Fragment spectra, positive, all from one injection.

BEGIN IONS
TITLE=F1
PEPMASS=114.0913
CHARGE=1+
72.081 100 C4H10N+ (C2H2O lost)
72.937 25
91.057 22
114.091 21 precursor
90.948 13
55.055 12 C4H7+ (C2H5NO lost)
86.071 7
73.047 7
END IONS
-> Likely formula C6H11NO ([M+H]+, ion C6H12NO+). A better scan would help confirm this. (p = 0.72). Eluted at 506 s.
Structure candidates, most likely first: 0.34 Caprolactam, OC1=NCCCCC1 as [M+H]+ | 0.05 Leucine, CC(C)CC(N)C(=O)O as [M+H-H2O]+ | 0.04 Aminocaproic acid, NCCCCCC(=O)O as [M+H-H2O]+ | 0.57 not listed

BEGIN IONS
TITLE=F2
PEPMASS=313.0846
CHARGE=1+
208.042 100 C10H10NO2S+
271.074 28 C11H15N2O4S+ (C2H2O lost)
182.027 22 C8H8NO2S+ (piece *Sc1cc(NC(C)=O)ccc1O)
166.032 18 C8H8NOS+
225.069 13 C10H13N2O2S+ (C3H4O3 lost)
140.016 8 C6H6NOS+
295.074 7 C13H15N2O4S+ (H2O lost)
254.048 6 C11H12NO4S+ (C2H5NO lost)
253.064 6 C11H13N2O3S+ (C2H4O2 lost)
130.050 6 C5H8NO3+ (piece *CC(NC(C)=O)C(=O)O)
313.085 6 precursor
184.042 5 C8H10NO2S+ (piece *Sc1cc(NC(C)=O)ccc1O)
194.027 4 C9H8NO2S+
END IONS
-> [M+H]+ of C13H16N2O5S, probably Acetaminophen mercapturate, CC(=O)Nc1ccc(O)c(SCC(NC(C)=O)C(=O)O)c1. Likely class: Carboxylic acids and derivatives. (p = 0.75). Eluted at 508 s.
Structure candidates for C13H16N2O5S [M+H]+, most likely first: 0.75 Acetaminophen mercapturate, CC(=O)Nc1ccc(O)c(SCC(NC(C)=O)C(=O)O)c1 | 0.25 not listed

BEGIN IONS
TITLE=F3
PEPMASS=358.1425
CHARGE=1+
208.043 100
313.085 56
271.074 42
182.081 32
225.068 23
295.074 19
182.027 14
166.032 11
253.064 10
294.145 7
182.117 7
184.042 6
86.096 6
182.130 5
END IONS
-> Precursor loses C2H7N to 313.085. Tentative formulas, best first: C15H24N3O5S+ 0.52. If right, neutral C15H23N3O5S, [M+H]+. Assuming C15H24N3O5S+: assigned ions: 313.085 C13H17N2O5S+, 295.074 C13H15N2O4S+, 294.145 C14H20N3O4+, 271.074 C11H15N2O4S+, 253.064 C11H13N2O3S+, 225.068 C10H13N2O2S+, 208.043 C10H10NO2S+, 184.042 C8H10NO2S+, 182.117 C10H16NO2+, 182.081 C9H12NO3+, 182.027 C8H8NO2S+, 166.032 C8H8NOS+, 86.096 C5H12N+. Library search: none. Eluted at 509 s.

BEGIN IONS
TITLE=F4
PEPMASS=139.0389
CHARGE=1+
121.028 100 C7H5O2+ (H2O lost)
139.039 13 precursor
END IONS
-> [M+H]+ of C7H6O3; best candidate, uncertain: Salicylic acid, O=C(O)c1ccccc1O. (p = 0.56). Eluted at 509 s.
Structure candidates for C7H6O3 [M+H]+, most likely first: 0.56 Salicylic acid, O=C(O)c1ccccc1O | 0.04 4-oxocyclohexa-1,5-diene-1-carboxylic acid, O=C1C=CC(C(=O)O)=CC1 | 0.40 not listed

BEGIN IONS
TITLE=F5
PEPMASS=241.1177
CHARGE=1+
197.128 100 C10H17N2O2+ (CO2 lost)
134.096 86 C9H12N+
110.096 27 C7H12N+
84.081 27 C5H10N+
167.033 18 C8H7O4+ (C3H10N2 lost)
130.086 15 C6H12NO2+
223.060 15
205.050 14
177.055 14 C10H9O3+ (CH8N2O lost)
177.103 10 C10H13N2O+ (CH2O2 + H2O lost)
223.094 10
195.150 9
223.145 9
163.039 9 C9H7O3+ (C2H10N2O lost)
END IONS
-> Best ion formula, uncertain: C11H17N2O4+. (p = 0.75). Eluted at 509 s.

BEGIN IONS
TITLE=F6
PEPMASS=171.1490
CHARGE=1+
171.149 100 precursor
89.071 56 C3H9N2O+ (C6H10 lost)
72.044 27 C3H6NO+ (C6H13N lost)
153.055 9
125.060 7
83.085 7 C6H11+ (C3H8N2O lost)
86.097 4 C5H12N+ (C4H7NO lost)
69.070 4 C5H9+
126.091 4 C7H12NO+ (C2H7N lost)
79.054 4 C6H7+ (C3H12N2O lost)
97.065 3 C6H9O+ (C3H10N2 lost)
125.096 2 C8H13O+ (CH6N2 lost)
107.086 2 C8H11+ (CH8N2O lost)
END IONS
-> [M+H]+ of C9H18N2O; a weak lead is 3-Cyclohexyl-1,1-dimethylurea, CN(C)C(=O)NC1CCCCC1 or something close to it. (p = 0.54). Eluted at 510 s.
Structure candidates for C9H18N2O [M+H]+, most likely first: 0.31 3-Cyclohexyl-1,1-dimethylurea, CN(C)C(=O)NC1CCCCC1 | 0.69 not listed

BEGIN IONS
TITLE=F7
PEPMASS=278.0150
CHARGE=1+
198.058 100 C9H12NO2S+ (SO3 lost)
156.048 72 C7H10NOS+
108.044 33 C6H6NO+
150.055 7 C8H8NO2+
END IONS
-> [M+H]+ of C9H11NO5S2; best candidate, uncertain: 3-(methylthio)acetaminophen sulfate, CSc1cc(NC(C)=O)ccc1OS(=O)(=O)O. (p = 0.58). Eluted at 510 s.
Structure candidates for C9H11NO5S2 [M+H]+, most likely first: 0.58 3-(methylthio)acetaminophen sulfate, CSc1cc(NC(C)=O)ccc1OS(=O)(=O)O | 0.42 not listed

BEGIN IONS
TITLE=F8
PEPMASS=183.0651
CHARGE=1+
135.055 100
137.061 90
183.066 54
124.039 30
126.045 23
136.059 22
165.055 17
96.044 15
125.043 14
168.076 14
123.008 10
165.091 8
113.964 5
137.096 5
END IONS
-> Likely formula C9H10O4 ([M+H]+, ion C9H11O4+). Eluted at 511 s.

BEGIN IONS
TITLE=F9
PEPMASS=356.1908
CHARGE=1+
103.039 100 C4H7O3+
265.128 79 C11H21O7+ (C3H9NO2 lost)
356.191 45 precursor
311.133 31 C12H23O9+ (C2H7N lost)
191.092 26 C8H15O5+
103.075 24 C5H11O2+
147.065 18 C6H11O4+
235.117 16 C10H19O6+
163.096 11 C7H15O4+
180.065 10 C9H10NO3+
119.070 8 C5H11O3+
207.123 7 C9H19O5+
87.044 7 C4H7O2+
180.101 7 C10H14NO2+
END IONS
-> [M+NH4]+ of C14H26O9; best candidate, uncertain: CCOC(=O)COCCOCCOCCOCCOCC(=O)O. (p = 0.70). Eluted at 512 s.
Structure candidates for C14H26O9 [M+NH4]+, most likely first: 0.70 CCOC(=O)COCCOCCOCCOCCOCC(=O)O | 0.30 not listed

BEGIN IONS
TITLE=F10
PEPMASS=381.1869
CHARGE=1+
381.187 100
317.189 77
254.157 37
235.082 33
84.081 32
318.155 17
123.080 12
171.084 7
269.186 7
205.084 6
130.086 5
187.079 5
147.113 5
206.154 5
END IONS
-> Tentative formulas, best first: C16H33N2O4S2+ 0.77. If right, neutral C16H32N2O4S2, [M+H]+. Assuming C16H33N2O4S2+: main product ions: 318.155 C15H28NO2S2+, 317.189 C15H29N2O3S+, 269.186 C14H25N2O3+, 254.157 C14H24NOS+, 235.082 C10H19O2S2+, 206.154 C13H20NO+, 187.079 C9H15O2S+, 171.084 C9H15OS+, 147.113 C6H15N2O2+, 130.086 C6H12NO2+, 123.080 C8H11O+, 84.081 C5H10N+. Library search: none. Eluted at 513 s.

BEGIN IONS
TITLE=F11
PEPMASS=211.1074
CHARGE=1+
211.109 100 precursor
193.098 26 C10H13N2O2+ (H2O lost)
165.102 14 C9H13N2O+ (CH2O2 lost)
147.091 13 C9H11N2+ (CH2O2 + H2O lost)
175.087 12 C10H11N2O+ (2 H2O lost)
125.071 11 C6H9N2O+ (C4H6O2 lost)
175.148 8
123.092 7 C7H11N2+ (C3H4O3 lost)
119.086 4 C9H11+ (CH4N2O3 lost)
133.102 4
135.117 3
151.040 3 C8H7O3+ (C2H8N2 lost)
165.090 2
81.034 2 C5H5O+
END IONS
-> Likely formula C10H14N2O3 ([M+H]+, ion C10H15N2O3+). (p = 0.73). Eluted at 519 s.

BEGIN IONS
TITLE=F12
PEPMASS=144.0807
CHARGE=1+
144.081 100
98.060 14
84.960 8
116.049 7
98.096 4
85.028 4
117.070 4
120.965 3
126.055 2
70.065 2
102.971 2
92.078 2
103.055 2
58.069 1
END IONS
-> The ion is C10H10N+. Another ion of the same compound would help confirm this. Eluted at 520 s.

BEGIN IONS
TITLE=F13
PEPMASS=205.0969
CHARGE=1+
120.081 100 C8H10N+ (C3H3NO2 lost)
205.098 47 precursor
177.102 29 C10H13N2O+ (CO lost)
132.081 16 C9H10N+ (C2H3NO2 lost)
131.049 8 C9H7O+ (C2H6N2O lost)
160.076 7 C10H10NO+ (CH3NO lost)
148.076 6 C9H10NO+ (C2H3NO lost)
91.054 4 C7H7+
159.080 4
END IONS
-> [M+H]+ of C11H12N2O2; a weak lead is O=C1CNC(=O)C(Cc2ccccc2)N1 or something close to it. (p = 0.57). Eluted at 522 s.
Structure candidates for C11H12N2O2 [M+H]+, most likely first: 0.57 O=C1CNC(=O)C(Cc2ccccc2)N1 | 0.43 not listed

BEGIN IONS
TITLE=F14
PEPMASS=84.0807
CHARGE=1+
56.050 100 C3H6N+ (C2H4 lost)
84.081 92 precursor
52.092 21
71.670 19
72.810 19
END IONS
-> Likely formula C5H9N ([M+H]+, ion C5H10N+). A better scan would help confirm this. (p = 0.90). Eluted at 522 s.
Structure candidates for C5H9N [M+H]+, most likely first: 0.29 Pentanenitrile, CCCCC#N | 0.04 2-Methylbutyronitrile, CCC(C)C#N | 0.67 not listed

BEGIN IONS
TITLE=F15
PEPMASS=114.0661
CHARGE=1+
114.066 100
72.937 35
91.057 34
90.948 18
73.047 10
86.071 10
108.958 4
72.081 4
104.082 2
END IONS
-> The ion is C4H8N3O+. A better scan would help confirm this. Eluted at 524 s.

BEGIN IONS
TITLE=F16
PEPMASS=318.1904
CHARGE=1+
318.191 100 precursor
175.096 37 C8H15O4+
259.117 21 C12H19O6+ (C3H9N lost)
157.086 21 C8H13O3+
85.028 18 C4H5O2+
60.081 12 C3H10N+
139.075 5 C8H11O2+
111.080 4 C7H11O+
241.107 4 C12H17O5+ (C3H11NO lost)
83.085 3 C6H11+
144.102 3 C7H14NO2+
129.091 2 C7H13O2+
END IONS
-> Tentatively the lipid CAR 8:1;O2 (C15H27NO6, [M+H]+). (p = 0.66). Eluted at 525 s.

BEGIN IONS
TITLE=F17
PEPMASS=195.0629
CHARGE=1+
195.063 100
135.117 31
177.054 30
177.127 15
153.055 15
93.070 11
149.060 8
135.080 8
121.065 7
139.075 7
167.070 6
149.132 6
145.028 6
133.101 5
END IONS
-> Best ion formula, uncertain: C8H12NaO4+. Another ion of the same compound would help confirm this. Eluted at 526 s.

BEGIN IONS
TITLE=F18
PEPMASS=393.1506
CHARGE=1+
300.109 100 C14H14N5O3+ (C2H7NO3 lost)
216.088 74 C10H10N5O+
393.151 42 precursor
240.087 9
361.125 9 C15H17N6O5+ (CH4O lost)
375.140 8 C16H19N6O5+ (H2O lost)
204.088 6 C9H10N5O+
333.130 5 C14H17N6O4+ (C2H4O2 lost)
230.103 5 C11H12N5O+
343.115 4 C15H15N6O4+ (CH6O2 lost)
END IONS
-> [M+H]+ of C16H20N6O6; best candidate, uncertain: COC(=O)NC(C(=O)OC)C(O)Cc1c(C)nc2n(C)c3nc[nH]c3c(=O)n12. Likely class: Carboxylic acids and derivatives. (p = 0.67). Eluted at 526 s.
Structure candidates for C16H20N6O6 [M+H]+, most likely first: 0.67 COC(=O)NC(C(=O)OC)C(O)Cc1c(C)nc2n(C)c3nc[nH]c3c(=O)n12 | 0.03 COC(=O)NC(CC(O)c1c(C)nc2n(C)c3nc[nH]c3c(=O)n12)C(=O)OC (in silico) | 0.30 not listed

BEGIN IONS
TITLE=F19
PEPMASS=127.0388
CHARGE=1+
127.039 100 precursor
81.070 22
71.049 18 C4H7O+ (C2O2 lost)
67.054 8
85.065 8
109.065 7
85.028 6 C4H5O2+ (C2H2O lost)
99.044 4 C5H7O2+ (CO lost)
55.018 4 C3H3O+ (C3H4O2 lost)
79.054 4
81.034 3 C5H5O+ (CH2O2 lost)
109.028 3 C6H5O2+ (H2O lost)
110.024 3
57.034 2 C3H5O+ (C3H2O2 lost)
END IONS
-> The ion is C6H7O3+. (p = 0.99). Eluted at 527 s.

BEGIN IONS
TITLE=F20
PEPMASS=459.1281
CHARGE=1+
327.086 100 C11H15N6O4S+ (piece *n1cnc2c(NC(=O)NC(C(=O)O)C(C)O)nc(SC)nc21)
208.029 93 C7H6N5OS+
182.049 50 C6H8N5S+
END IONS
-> [M+H]+ of C16H22N6O8S, probably CSc1nc(NC(=O)NC(C(=O)O)C(C)O)c2ncn(C3OC(CO)C(O)C3O)c2n1. (p = 0.74). Eluted at 527 s.
Structure candidates for C16H22N6O8S [M+H]+, most likely first: 0.74 CSc1nc(NC(=O)NC(C(=O)O)C(C)O)c2ncn(C3OC(CO)C(O)C3O)c2n1 | 0.26 not listed

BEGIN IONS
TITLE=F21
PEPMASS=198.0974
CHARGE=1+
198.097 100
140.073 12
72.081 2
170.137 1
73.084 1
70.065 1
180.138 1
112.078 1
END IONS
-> Formula: undetermined. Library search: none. Eluted at 528 s.

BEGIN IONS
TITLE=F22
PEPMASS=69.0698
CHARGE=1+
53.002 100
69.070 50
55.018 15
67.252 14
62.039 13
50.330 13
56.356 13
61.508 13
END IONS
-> Best ion formula, uncertain: C5H9+. A better scan would help confirm this. Eluted at 529 s.

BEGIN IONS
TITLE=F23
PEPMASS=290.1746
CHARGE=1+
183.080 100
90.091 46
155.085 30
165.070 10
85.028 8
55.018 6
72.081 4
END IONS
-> Best ion formula, uncertain: C17H24NO3+. Another ion of the same compound would help confirm this. Much of the strong signal is not assigned to this ion. Eluted at 529 s.

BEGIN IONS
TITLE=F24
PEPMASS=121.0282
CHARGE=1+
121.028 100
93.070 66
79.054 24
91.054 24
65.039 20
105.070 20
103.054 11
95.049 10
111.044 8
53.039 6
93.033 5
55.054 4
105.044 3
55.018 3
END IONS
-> The ion is C7H5O2+. Eluted at 529 s.

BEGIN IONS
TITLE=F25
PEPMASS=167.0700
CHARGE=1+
167.070 100 precursor
107.086 72
121.101 44
149.096 39
121.065 23 C8H9O+ (CH2O2 lost)
93.070 23 C7H9+ (C2H2O3 lost)
124.050 20
125.060 19 C7H9O2+ (C2H2O lost)
84.960 18
79.054 16 C6H7+ (C3H4O3 lost)
142.061 14
149.060 13 C9H9O2+ (H2O lost)
105.070 11 C8H9+ (CH2O3 lost)
144.037 11
END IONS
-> Likely formula C9H10O3 ([M+H]+, ion C9H11O3+). (p = 0.72). Eluted at 530 s.

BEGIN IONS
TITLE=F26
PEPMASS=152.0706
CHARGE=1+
152.070 100 precursor
110.060 42 C6H8NO+ (C2H2O lost)
134.060 14 C8H8NO+ (H2O lost)
108.081 9 C7H10N+ (CO2 lost)
124.076 6 C7H10NO+ (CO lost)
106.065 4 C7H8N+ (CH2O2 lost)
95.013 2 C5H3O2+ (C3H7N lost)
124.084 2
107.049 2 C7H7O+ (CH3NO lost)
END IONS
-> [M+H]+ of C8H9NO2, probably Acetaminophen, CC(=O)Nc1ccc(O)cc1. (p = 0.81). Eluted at 531 s.
Structure candidates for C8H9NO2 [M+H]+, most likely first: 0.81 Acetaminophen, CC(=O)Nc1ccc(O)cc1 | 0.19 not listed

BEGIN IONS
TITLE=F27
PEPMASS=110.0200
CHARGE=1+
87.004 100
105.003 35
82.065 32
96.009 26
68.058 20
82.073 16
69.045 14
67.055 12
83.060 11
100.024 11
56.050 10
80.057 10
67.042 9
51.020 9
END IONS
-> Reads as magnesium adduct ion (MgC2H4N3O+). A better scan would help confirm this. (p = 0.90). Eluted at 531 s.

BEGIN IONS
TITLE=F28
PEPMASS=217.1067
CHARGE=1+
143.070 100 C7H11O3+ (C3H6O2 lost)
217.107 59 precursor
144.081 48
69.070 29 C5H9+
161.081 27 C7H13O4+ (C3H4O lost)
97.065 17 C6H9O+
125.060 16 C7H9O2+ (C3H8O3 lost)
115.075 9 C6H11O2+
57.034 8 C3H5O+
199.148 5
157.102 4
79.054 4 C6H7+
END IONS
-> Best ion formula, uncertain: C10H17O5+. Another ion of the same compound would help confirm this. (p = 0.78). Eluted at 532 s.

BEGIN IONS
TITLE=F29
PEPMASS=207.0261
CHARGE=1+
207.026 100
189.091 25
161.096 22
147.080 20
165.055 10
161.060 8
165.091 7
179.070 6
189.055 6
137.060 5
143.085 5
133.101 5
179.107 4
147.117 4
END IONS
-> Best ion formula, uncertain: C8H8NaO5+. Another ion of the same compound would help confirm this. Eluted at 534 s.

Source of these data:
Species: Homo sapiens
Material: urine
Treatment: smokers
Method: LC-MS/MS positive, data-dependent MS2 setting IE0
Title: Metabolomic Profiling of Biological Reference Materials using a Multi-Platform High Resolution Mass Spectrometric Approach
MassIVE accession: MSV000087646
